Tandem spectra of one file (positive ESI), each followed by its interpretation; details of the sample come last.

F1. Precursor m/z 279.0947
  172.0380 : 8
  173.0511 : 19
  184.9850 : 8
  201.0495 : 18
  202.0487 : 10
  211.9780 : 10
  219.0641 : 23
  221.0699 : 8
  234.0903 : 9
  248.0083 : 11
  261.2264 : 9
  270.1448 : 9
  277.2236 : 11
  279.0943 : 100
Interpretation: Tentative composition C18H16OP+. A better scan would help confirm this. Elutes at 5.0 min.

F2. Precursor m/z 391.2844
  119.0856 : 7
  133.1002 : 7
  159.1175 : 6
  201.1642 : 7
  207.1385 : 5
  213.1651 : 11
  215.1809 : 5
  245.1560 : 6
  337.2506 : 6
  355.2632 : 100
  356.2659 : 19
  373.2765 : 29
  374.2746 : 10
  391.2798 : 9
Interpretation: Composition C24H39O4+; not identified further. A better scan would help confirm this. Confidence 0.97. Elutes at 5.3 min.
Fragment ions: 391.2798 C24H39O4+ (precursor); 355.2632 C24H35O2+ loss of 2 H2O; 207.1385 C13H19O2+ loss of C11H20O2; 201.1642 C15H21+ loss of C9H18O4; 159.1175 C12H15+; 119.0856 C9H11+

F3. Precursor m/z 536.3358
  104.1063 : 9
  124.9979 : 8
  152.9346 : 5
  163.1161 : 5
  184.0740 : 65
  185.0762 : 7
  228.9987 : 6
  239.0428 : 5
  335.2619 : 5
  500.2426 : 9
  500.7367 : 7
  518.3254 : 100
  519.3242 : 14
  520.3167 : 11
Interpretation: Tentatively the lipid PC 18:1 (C26H50NO8P, [M+H]+). Confidence 0.55. Elutes at 5.4 min.
Fragment ions: 518.3254 C26H49NO7P+ loss of H2O; 184.0740 C5H15NO4P+; 104.1063 C5H14NO+

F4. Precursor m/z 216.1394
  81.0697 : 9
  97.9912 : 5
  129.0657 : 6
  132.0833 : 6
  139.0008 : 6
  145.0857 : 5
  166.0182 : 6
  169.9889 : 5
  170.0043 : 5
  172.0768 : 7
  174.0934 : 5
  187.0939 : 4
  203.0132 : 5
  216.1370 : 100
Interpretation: Tentative composition C14H18NO+. A better scan would help confirm this. Elutes at 5.4 min.

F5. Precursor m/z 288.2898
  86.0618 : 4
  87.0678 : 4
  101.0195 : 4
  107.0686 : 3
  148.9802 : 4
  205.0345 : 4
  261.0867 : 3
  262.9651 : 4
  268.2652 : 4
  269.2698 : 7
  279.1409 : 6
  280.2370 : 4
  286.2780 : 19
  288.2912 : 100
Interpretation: Composition C17H38NO2+; not identified further. A better scan would help confirm this. Elutes at 5.5 min.

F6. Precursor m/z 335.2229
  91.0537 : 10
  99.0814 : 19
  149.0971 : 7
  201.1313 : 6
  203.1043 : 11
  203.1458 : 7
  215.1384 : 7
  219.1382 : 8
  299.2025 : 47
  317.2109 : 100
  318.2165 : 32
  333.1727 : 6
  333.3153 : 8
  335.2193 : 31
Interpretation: Likely formula C20H30O4 ([M+H]+, ion C20H31O4+). Confidence 0.76. Elutes at 5.5 min.
Fragment ions: 335.2193 C20H31O4+ (precursor); 317.2109 C20H29O3+ loss of H2O; 219.1382 C14H19O2+ loss of C6H12O2; 149.0971 C10H13O+ loss of C10H18O3; 99.0814 C6H11O+; 91.0537 C7H7+

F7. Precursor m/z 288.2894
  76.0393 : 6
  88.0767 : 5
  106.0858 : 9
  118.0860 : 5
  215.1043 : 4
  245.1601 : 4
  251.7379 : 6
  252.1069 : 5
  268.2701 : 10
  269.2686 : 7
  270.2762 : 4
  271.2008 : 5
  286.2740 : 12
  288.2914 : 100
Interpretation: Tentative composition C17H38NO2+. Elutes at 5.5 min.

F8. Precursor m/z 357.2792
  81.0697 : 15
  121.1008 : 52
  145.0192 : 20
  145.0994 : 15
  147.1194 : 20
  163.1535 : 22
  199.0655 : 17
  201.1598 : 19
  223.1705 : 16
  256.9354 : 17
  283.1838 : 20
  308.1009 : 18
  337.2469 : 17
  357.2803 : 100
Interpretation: Tentative composition C24H37O2+. Elutes at 5.5 min.

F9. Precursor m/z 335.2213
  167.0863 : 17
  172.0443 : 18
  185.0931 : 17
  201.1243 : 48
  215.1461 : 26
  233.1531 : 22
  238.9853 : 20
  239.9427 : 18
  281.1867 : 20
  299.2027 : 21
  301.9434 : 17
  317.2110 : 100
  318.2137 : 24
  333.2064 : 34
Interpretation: Tentative composition C20H31O4+. Much of the strong signal is not assigned to this ion. Elutes at 5.6 min.

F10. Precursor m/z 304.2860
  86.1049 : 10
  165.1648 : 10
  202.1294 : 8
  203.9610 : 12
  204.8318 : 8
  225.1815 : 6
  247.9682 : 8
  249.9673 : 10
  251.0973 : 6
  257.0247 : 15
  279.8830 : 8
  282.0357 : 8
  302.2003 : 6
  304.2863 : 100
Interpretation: Tentative composition C17H38NO3+. A better scan would help confirm this. Elutes at 5.6 min.

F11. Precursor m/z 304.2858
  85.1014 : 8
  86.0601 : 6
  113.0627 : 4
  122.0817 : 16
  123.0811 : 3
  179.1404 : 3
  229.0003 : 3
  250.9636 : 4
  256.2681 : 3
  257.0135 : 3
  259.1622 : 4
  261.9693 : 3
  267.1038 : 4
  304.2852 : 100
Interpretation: Tentative composition C17H38NO3+. A better scan would help confirm this. Elutes at 5.7 min.

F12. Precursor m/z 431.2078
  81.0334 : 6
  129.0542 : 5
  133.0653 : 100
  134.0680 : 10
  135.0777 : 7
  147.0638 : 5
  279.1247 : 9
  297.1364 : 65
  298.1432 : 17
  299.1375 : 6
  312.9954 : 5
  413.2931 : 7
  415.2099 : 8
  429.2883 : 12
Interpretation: Composition C24H31O7+; not identified further. A better scan would help confirm this. Elutes at 5.7 min.

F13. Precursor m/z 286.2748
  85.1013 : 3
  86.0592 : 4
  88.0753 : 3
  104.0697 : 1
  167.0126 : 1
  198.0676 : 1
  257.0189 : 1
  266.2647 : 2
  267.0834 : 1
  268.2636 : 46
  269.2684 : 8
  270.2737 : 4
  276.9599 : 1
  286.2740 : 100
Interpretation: Likely formula C17H35NO2 ([M+H]+, ion C17H36NO2+). A better scan would help confirm this. Confidence 0.75. Elutes at 5.7 min.
Fragment ions: 286.2740 C17H36NO2+ (precursor); 268.2636 C17H34NO+ loss of H2O; 88.0753 C4H10NO+ loss of C13H26O; 86.0592 C4H8NO+; 85.1013 C6H13+

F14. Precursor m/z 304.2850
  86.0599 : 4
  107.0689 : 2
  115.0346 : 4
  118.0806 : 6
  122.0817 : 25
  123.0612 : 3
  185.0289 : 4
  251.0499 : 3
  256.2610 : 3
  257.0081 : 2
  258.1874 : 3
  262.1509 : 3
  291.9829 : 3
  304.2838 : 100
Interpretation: Tentative composition C17H38NO3+. A better scan would help confirm this. Elutes at 5.7 min.

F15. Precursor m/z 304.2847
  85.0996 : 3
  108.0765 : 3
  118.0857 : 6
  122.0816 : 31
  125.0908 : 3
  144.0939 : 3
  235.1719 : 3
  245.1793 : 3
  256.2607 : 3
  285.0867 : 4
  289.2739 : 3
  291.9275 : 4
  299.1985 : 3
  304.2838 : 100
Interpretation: Tentative composition C17H38NO3+. Confidence 0.76. Elutes at 5.7 min.
Fragment ions: 304.2838 C17H38NO3+ (precursor); 122.0816 C4H12NO3+ loss of C13H26; 118.0857 C5H12NO2+ loss of C12H26O

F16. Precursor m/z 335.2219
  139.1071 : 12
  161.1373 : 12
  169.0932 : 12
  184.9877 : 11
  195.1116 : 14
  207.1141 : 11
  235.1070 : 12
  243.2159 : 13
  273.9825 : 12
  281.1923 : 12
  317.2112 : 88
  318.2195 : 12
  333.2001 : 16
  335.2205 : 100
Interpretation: Composition C20H31O4+; not identified further. Elutes at 5.8 min.

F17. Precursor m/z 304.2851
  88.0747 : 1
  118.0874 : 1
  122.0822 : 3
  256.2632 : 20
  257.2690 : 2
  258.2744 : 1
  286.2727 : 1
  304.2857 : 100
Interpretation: Tentative composition C17H38NO3+. A better scan would help confirm this. Confidence 0.89. Elutes at 5.9 min.
Fragment ions: 304.2857 C17H38NO3+ (precursor); 256.2632 C16H34NO+ loss of CH4O2; 122.0822 C4H12NO3+ loss of C13H26

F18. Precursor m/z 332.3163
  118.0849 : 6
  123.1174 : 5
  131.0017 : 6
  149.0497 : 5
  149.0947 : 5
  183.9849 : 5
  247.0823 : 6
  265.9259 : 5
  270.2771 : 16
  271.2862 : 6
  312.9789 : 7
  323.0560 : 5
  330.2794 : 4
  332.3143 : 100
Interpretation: Composition C19H42NO3+; not identified further. A better scan would help confirm this. Elutes at 5.9 min.

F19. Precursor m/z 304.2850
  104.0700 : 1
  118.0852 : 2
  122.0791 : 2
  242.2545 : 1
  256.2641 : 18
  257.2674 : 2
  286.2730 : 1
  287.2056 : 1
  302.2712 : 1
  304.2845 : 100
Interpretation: Tentative composition C17H38NO3+. A better scan would help confirm this. Confidence 0.78. Elutes at 5.9 min.
Fragment ions: 304.2845 C17H38NO3+ (precursor); 256.2641 C16H34NO+ loss of CH4O2; 104.0700 C4H10NO2+

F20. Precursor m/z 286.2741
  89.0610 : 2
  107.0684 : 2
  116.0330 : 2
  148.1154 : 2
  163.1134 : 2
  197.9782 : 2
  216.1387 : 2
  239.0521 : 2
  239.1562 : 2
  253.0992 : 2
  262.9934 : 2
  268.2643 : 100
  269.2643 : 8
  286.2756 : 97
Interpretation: Likely formula C17H35NO2 ([M+H]+, ion C17H36NO2+). A better scan would help confirm this. Confidence 0.73. Elutes at 5.9 min.
Fragment ions: 286.2756 C17H36NO2+ (precursor); 268.2643 C17H34NO+ loss of H2O

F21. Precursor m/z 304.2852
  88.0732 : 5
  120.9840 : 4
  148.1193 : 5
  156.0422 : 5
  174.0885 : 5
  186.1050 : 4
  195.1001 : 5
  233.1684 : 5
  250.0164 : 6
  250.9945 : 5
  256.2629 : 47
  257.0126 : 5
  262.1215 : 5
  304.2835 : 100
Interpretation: Tentative composition C17H38NO3+. Elutes at 6.0 min.

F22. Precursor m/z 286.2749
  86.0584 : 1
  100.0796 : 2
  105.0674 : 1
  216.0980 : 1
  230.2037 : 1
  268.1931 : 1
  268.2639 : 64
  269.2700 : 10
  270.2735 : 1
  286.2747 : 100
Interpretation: Likely formula C17H35NO2 ([M+H]+, ion C17H36NO2+). A better scan would help confirm this. Confidence 0.78. Elutes at 6.0 min.
Structure candidates for C17H35NO2 [M+H]+, most likely first: 3-dehydro-15-methylhexadecasphinganine, CC(C)CCCCCCCCCCCC(=O)C(N)CO: 0.09; none of these: 0.91
Fragment ions: 286.2747 C17H36NO2+ (precursor); 268.2639 C17H34NO+ loss of H2O

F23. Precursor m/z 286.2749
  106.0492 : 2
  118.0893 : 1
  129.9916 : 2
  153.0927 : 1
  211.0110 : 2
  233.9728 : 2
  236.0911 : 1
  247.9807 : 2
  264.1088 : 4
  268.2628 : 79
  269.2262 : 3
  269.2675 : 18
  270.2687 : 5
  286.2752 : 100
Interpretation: Likely formula C17H35NO2 ([M+H]+, ion C17H36NO2+). A better scan would help confirm this. Confidence 0.73. Elutes at 6.0 min.
Fragment ions: 286.2752 C17H36NO2+ (precursor); 268.2628 C17H34NO+ loss of H2O

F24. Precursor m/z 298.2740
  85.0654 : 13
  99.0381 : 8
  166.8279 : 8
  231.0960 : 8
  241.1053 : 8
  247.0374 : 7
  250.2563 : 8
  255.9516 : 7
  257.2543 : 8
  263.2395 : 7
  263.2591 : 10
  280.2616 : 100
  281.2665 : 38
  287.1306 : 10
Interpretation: Tentative composition C18H36NO2+. Elutes at 6.0 min.

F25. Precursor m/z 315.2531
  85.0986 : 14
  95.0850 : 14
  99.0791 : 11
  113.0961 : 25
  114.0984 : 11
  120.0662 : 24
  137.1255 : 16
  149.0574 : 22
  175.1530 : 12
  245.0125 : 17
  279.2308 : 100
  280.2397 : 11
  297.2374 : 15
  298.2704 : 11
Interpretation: Likely formula C18H34O4 ([M+H]+, ion C18H35O4+). Elutes at 6.1 min.

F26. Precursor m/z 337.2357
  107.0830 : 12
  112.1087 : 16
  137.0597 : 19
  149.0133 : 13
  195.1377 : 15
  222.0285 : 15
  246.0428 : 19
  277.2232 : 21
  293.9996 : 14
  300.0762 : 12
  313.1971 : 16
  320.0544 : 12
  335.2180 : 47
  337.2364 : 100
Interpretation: Composition C18H34NaO4+; not identified further. This ion alone may not settle the call. Elutes at 6.1 min.

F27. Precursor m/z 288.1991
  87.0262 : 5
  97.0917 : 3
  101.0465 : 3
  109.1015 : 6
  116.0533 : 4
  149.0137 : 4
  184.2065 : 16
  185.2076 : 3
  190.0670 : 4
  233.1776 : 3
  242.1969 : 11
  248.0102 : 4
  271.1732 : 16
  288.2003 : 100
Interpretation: Tentatively 2-undecyl-1,3-thiazolidine-4-carboxylic Acid, CCCCCCCCCCCC1NC(C(=O)O)CS1 or a related isomer (C15H29NO2S, [M+H]+). Elutes at 6.2 min.

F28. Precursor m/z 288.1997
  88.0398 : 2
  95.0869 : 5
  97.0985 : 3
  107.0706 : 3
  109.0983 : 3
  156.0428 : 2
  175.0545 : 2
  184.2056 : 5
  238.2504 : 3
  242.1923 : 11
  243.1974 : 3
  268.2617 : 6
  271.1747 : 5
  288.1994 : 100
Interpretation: Tentative composition C15H30NO2S+. Elutes at 6.2 min.

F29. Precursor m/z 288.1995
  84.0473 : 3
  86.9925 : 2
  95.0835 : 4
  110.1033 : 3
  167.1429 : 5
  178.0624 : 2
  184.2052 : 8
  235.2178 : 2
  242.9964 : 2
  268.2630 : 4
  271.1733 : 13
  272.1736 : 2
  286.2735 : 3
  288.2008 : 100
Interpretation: Likely formula C15H29NO2S ([M+H]+, ion C15H30NO2S+). Elutes at 6.2 min.

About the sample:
Organism: Mus musculus
Mass spectrometer: maXis
Treatment: poly I:C, no Streptococcus
Material: small intestine
Project: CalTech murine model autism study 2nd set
